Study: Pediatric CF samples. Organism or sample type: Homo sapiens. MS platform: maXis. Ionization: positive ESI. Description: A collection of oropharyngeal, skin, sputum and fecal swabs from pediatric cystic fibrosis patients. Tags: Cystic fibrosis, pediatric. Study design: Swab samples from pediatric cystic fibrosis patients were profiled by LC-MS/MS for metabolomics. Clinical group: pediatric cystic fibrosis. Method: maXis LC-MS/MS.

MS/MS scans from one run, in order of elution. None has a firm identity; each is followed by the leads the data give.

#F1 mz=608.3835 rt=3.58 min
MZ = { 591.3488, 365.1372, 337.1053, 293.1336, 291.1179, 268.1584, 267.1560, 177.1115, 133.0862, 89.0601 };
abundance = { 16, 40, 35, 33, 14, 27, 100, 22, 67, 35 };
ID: Best ion formula, uncertain: C26H58NO14+.

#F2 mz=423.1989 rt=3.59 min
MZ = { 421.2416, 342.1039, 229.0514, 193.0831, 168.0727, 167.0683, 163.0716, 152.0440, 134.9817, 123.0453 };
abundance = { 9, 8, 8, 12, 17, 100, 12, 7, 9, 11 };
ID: Best ion formula, uncertain: C22H31O8+. This scan alone may not settle the call. Much of the strong signal is not assigned to this ion.

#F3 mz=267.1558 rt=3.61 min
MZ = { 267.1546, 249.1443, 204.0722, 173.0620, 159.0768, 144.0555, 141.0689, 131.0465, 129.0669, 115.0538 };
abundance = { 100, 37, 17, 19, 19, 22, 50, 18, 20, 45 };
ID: Best ion formula, uncertain: C13H24NaO4+.

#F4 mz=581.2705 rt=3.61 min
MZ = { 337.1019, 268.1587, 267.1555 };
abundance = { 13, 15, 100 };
assignment = ["C18H18NaO5+", "", "C13H24NaO4+"]
ID: Likely formula C31H42O9 ([M+Na]+, ion C31H42NaO9+). This scan alone may not settle the call.

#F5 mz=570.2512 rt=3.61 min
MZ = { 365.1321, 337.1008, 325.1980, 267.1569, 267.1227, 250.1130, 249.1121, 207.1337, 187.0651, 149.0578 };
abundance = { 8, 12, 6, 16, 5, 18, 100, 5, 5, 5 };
assignment = ["", "C12H19NO10+•", "", "C15H23O4+", "C14H19O5+", "", "C14H17O4+", "", "", ""]
ID: Likely formula C27H36O12 ([M+NH4]+, ion C27H40NO12+).
Ranked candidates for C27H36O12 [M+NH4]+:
- Lyoniside, COc1cc(C2c3c(cc(OC)c(O)c3OC)CC(CO)C2COC2OCC(O)C(O)C2O)cc(OC)c1O, p=0.15
- COc1cc(C2c3c(cc(OC)c(O)c3OC)CC(CO)C2COC2OC(CO)C(O)C2O)cc(OC)c1O, p=0.03
- COc1cc(C2c3c(cc(OC)c(OC4OCC(O)C(O)C4O)c3OC)CC(CO)C2CO)cc(OC)c1O, p=0.03
- something else, p=0.79

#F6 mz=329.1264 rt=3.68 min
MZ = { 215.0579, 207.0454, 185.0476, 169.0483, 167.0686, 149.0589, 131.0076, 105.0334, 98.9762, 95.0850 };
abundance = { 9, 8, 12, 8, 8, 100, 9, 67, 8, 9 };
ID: Small ions: 95.0850 C7H11+.

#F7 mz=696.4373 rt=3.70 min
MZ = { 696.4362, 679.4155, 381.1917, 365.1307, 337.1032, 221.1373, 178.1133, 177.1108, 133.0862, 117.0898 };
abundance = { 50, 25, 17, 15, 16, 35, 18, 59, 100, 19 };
assignment = ["precursor", "", "", "", "", "C10H21O5+ (*CCOCCOCCOCCOCCO)", "", "C8H17O4+ (*CCOCCOCCOCCO)", "C6H13O3+ (*CCOCCOCCO)", "C6H13O2+"]
ID: Likely HO-PEG15-OH, OCCOCCOCCOCCOCCOCCOCCOCCOCCOCCOCCOCCOCCOCCOCCO (C30H62O16, [M+NH4]+).
Ranked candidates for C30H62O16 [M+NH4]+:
- HO-PEG15-OH, OCCOCCOCCOCCOCCOCCOCCOCCOCCOCCOCCOCCOCCOCCOCCO, p=0.85
- something else, p=0.15

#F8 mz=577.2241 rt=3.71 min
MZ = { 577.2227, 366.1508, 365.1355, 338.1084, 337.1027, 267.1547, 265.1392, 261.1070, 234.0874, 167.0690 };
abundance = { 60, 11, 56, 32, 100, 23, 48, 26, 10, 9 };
assignment = ["precursor", "", "C20H22NaO5+", "", "C18H18NaO5+", "C13H24NaO4+", "C13H22NaO4+", "", "C13H14O4+•", "C9H11O3+"]
ID: [M+Na]+ of C27H38O12; a weak lead is Ssioriside, COc1cc(CC(CO)C(COC2OCC(O)C(O)C2O)Cc2cc(OC)c(O)c(OC)c2)cc(OC)c1O or something close to it. Another ion of the same compound would help confirm this.

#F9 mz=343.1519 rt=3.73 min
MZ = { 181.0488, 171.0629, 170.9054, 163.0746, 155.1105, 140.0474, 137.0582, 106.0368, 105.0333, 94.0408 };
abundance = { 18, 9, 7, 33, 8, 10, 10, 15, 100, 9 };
assignment = ["C9H9O4+ (loss of C11H14O)", "", "", "C10H11O2+ (loss of C10H12O3)", "", "", "", "", "C7H5O+", ""]
ID: [M+H]+ of C20H22O5; a weak lead is Di(propylene glycol) dibenzoate, CC(COCC(C)OC(=O)c1ccccc1)OC(=O)c1ccccc1 or something close to it.
Ranked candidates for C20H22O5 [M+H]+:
- Di(propylene glycol) dibenzoate, CC(COCC(C)OC(=O)c1ccccc1)OC(=O)c1ccccc1, p=0.31
- 2-(2-benzoyloxypropoxy)propyl benzoate, CC(COC(=O)c1ccccc1)OCC(C)OC(=O)c1ccccc1, p=0.05
- something else, p=0.64

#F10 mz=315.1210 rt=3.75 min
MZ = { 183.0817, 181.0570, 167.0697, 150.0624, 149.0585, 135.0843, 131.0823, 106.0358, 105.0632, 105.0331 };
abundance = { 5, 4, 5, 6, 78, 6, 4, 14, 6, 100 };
assignment = ["", "", "C9H11O3+ (loss of C9H8O2)", "", "C9H9O2+ (loss of C9H10O3)", "", "", "", "", "C7H5O+"]
ID: [M+H]+ of C18H18O5; best candidate, uncertain: Diethylene glycol dibenzoate, O=C(OCCOCCOC(=O)c1ccccc1)c1ccccc1.
Ranked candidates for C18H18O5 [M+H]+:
- Diethylene glycol dibenzoate, O=C(OCCOCCOC(=O)c1ccccc1)c1ccccc1, p=0.69
- something else, p=0.31

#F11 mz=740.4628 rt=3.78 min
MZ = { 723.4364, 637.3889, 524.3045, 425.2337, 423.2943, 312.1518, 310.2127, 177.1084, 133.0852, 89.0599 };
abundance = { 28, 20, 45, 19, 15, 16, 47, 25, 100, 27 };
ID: Best ion formula, uncertain: C32H70NO17+. This scan alone may not settle the call.

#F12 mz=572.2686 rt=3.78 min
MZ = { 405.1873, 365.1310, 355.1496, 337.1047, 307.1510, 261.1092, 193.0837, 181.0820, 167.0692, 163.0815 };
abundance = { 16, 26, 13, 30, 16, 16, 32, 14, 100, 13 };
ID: The ion is C27H42NO12+. This scan alone may not settle the call.

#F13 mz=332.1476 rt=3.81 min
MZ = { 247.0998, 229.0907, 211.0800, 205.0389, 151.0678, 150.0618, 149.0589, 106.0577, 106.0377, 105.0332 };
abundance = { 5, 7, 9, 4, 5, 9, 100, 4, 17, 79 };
assignment = ["", "", "", "", "", "", "C9H9O2+ (*CCOC(=O)c1ccccc1)", "", "", "C7H5O+ benzoyl"]
ID: Likely Diethylene glycol dibenzoate, O=C(OCCOCCOC(=O)c1ccccc1)c1ccccc1 (C18H18O5, [M+NH4]+). This scan alone may not settle the call.
Ranked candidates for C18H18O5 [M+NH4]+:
- Diethylene glycol dibenzoate, O=C(OCCOCCOC(=O)c1ccccc1)c1ccccc1, p=0.78
- something else, p=0.22

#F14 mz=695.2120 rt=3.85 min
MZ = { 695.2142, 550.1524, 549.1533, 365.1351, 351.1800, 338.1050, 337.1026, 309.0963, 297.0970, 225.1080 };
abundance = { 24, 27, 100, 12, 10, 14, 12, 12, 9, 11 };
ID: Best ion formula, uncertain: C30H40NaO17+. Another ion of the same compound would help confirm this.

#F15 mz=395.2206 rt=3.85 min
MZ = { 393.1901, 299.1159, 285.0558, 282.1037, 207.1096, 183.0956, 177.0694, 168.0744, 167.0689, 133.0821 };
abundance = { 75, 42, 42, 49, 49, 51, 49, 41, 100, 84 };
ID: Best ion formula, uncertain: C25H31O4+.

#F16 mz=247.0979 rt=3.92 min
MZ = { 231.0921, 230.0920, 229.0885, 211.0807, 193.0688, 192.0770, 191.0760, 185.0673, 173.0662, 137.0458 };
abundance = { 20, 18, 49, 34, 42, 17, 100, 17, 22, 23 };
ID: Losses from the precursor: H2O to 229.0885.

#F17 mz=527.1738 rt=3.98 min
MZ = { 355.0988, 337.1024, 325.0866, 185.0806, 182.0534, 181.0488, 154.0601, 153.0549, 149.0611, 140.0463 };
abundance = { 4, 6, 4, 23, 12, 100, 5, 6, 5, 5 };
assignment = ["", "", "", "C9H13O4+", "", "C9H9O4+", "", "C8H9O3+", "", ""]
ID: Best ion formula, uncertain: C24H31O13+. Another ion of the same compound would help confirm this.

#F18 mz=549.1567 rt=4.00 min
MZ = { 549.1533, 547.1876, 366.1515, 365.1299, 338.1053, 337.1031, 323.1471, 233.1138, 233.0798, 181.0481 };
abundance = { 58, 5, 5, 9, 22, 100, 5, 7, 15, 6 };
assignment = ["precursor", "", "", "", "", "C18H18NaO5+", "", "C12H18NaO3+", "C13H13O4+", "C9H9O4+"]
ID: [M+Na]+ of C24H30O13; a weak lead is COc1cc(C(=O)OCC2OC(Oc3cc(OC)c(OC)c(OC)c3)C(O)C(O)C2O)cc(OC)c1O or something close to it. Another ion of the same compound would help confirm this.

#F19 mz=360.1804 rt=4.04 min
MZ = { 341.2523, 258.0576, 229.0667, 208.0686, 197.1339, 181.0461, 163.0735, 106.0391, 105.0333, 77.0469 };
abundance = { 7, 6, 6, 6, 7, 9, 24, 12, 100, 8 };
assignment = ["", "", "", "", "", "", "", "", "C7H5O+", ""]
ID: Best ion formula, uncertain: C20H26NO5+. This scan alone may not settle the call.

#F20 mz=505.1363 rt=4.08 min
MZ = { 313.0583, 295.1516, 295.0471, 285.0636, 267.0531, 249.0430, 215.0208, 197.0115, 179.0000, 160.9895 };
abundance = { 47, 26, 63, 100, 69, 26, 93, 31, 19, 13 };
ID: Formula candidates: C21H29O12S+ (92% of fragment height).

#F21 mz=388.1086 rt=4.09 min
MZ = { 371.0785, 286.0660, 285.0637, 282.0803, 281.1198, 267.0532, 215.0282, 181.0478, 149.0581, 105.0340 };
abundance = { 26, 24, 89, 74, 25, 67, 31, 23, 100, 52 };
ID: Formula candidates: C16H23ClN3O4S+ (89% of fragment height).

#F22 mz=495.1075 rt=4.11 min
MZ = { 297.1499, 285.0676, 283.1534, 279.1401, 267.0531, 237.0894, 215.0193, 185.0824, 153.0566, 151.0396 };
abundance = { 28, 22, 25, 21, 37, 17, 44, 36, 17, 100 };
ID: Not annotated.

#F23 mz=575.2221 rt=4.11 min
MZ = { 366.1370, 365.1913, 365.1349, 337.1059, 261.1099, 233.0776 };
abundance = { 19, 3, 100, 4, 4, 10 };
assignment = ["", "", "C20H22NaO5+", "C20H17O5+", "", "C11H14NaO4+"]
ID: Likely formula C31H36O9 ([M+Na]+, ion C31H36NaO9+). This scan alone may not settle the call.

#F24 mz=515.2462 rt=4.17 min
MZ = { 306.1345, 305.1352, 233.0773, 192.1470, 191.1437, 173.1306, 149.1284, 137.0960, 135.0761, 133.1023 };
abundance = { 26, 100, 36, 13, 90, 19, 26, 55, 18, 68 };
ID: The ion is C25H39O11+. This scan alone may not settle the call. Much of the strong signal is not assigned to this ion.

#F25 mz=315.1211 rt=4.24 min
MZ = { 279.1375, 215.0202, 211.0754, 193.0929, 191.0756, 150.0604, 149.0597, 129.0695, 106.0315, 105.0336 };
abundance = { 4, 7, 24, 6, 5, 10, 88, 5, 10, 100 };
assignment = ["", "", "C14H11O2+ (loss of C4H8O3)", "", "", "", "C9H9O2+ (loss of C9H10O3)", "C10H9+ (loss of C8H10O5)", "", "C7H5O+"]
ID: [M+H]+ of C18H18O5; best candidate, uncertain: Diethylene glycol dibenzoate, O=C(OCCOCCOC(=O)c1ccccc1)c1ccccc1. Likely class: Benzene and substituted derivatives.
Ranked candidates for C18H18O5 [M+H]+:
- Diethylene glycol dibenzoate, O=C(OCCOCCOC(=O)c1ccccc1)c1ccccc1, p=0.52
- 2-[2-(2-benzoyloxyethoxy)ethyl]benzoic acid, O=C(OCCOCCc1ccccc1C(=O)O)c1ccccc1, p=0.06
- something else, p=0.42

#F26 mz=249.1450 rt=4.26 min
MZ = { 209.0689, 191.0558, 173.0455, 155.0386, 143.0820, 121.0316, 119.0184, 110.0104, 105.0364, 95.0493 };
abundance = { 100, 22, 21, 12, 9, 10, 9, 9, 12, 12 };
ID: Small ions: 95.0493 C6H7O+.

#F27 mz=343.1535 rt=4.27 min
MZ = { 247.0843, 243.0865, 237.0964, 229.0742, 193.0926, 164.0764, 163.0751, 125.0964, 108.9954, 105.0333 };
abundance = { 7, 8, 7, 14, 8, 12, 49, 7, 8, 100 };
assignment = ["", "", "", "", "", "", "C10H11O2+ (loss of C10H12O3)", "C8H13O+", "", "C7H5O+"]
ID: Likely Di(propylene glycol) dibenzoate, CC(COCC(C)OC(=O)c1ccccc1)OC(=O)c1ccccc1 or a close isomer (C20H22O5, [M+H]+). Likely class: Benzene and substituted derivatives.
Ranked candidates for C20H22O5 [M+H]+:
- Di(propylene glycol) dibenzoate, CC(COCC(C)OC(=O)c1ccccc1)OC(=O)c1ccccc1, p=0.43
- 3-(2-benzoyloxypropoxy)propyl benzoate, CC(COCCCOC(=O)c1ccccc1)OC(=O)c1ccccc1, p=0.11
- 2-(2-benzoyloxypropoxy)propyl benzoate, CC(COC(=O)c1ccccc1)OCC(C)OC(=O)c1ccccc1, p=0.07
- something else, p=0.39

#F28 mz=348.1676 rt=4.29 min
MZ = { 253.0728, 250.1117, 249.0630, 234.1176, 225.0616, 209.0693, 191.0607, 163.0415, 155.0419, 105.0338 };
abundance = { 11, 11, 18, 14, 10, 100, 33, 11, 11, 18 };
assignment = ["", "", "C13H10N2NaO2+ (loss of C6H13N)", "", "C11H10N2NaO2+ (loss of C8H13N)", "C13H9N2O+ (loss of C6H14NNaO)", "C13H7N2+ (loss of C6H16NNaO2)", "", "", "C7H5O+"]
ID: Best ion formula, uncertain: C19H23N3NaO2+.

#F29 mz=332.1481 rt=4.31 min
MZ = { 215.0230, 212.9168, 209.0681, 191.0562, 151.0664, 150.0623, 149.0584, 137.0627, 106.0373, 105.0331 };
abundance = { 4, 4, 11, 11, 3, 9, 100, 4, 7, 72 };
assignment = ["", "", "C10H11NO4+•", "C10H9NO3+•", "", "", "C9H9O2+ (*CCOC(=O)c1ccccc1)", "", "", "C7H5O+ benzoyl"]
ID: Likely Diethylene glycol dibenzoate, O=C(OCCOCCOC(=O)c1ccccc1)c1ccccc1 (C18H18O5, [M+NH4]+). Likely class: Benzene and substituted derivatives. This scan alone may not settle the call.
Ranked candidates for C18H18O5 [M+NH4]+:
- Diethylene glycol dibenzoate, O=C(OCCOCCOC(=O)c1ccccc1)c1ccccc1, p=0.85
- something else, p=0.15

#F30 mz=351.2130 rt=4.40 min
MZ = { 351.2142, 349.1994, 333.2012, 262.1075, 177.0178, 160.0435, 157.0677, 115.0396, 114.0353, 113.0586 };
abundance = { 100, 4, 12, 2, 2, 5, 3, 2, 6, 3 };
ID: Best ion formula, uncertain: C18H32NaO5+. The call may need more than this one scan.
